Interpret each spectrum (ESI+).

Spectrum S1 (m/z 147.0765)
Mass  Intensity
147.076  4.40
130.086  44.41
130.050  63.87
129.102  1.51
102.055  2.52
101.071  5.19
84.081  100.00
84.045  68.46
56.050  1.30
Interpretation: The ion is C5H11N2O3+. tR 0.6 min.

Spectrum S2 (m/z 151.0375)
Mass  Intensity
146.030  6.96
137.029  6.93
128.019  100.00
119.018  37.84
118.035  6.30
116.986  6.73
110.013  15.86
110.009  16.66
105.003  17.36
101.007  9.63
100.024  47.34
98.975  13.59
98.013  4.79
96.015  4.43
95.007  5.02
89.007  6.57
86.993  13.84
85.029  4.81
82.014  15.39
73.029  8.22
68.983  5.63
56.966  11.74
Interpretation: Probably not a sample metabolite as such: magnesium adduct ion, MgC8H8Na+. Estimated probability 0.53. tR 0.6 min.

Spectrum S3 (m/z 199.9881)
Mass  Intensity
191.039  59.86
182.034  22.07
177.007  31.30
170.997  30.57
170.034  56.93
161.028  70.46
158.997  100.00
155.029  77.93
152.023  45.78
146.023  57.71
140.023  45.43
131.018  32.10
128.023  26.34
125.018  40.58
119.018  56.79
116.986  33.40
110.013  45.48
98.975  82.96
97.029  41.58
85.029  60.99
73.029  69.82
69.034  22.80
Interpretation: Likely inorganic or metal-containing ion. A better scan would help confirm this. Estimated probability 0.78. tR 0.6 min.

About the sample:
Acquired on: Q Exactive
Run details: extract: methanol-water 1:1; method: reverse phase C18, positive ESI, Q Exactive; material: Onions
Data set: Burger ingredients common human diet
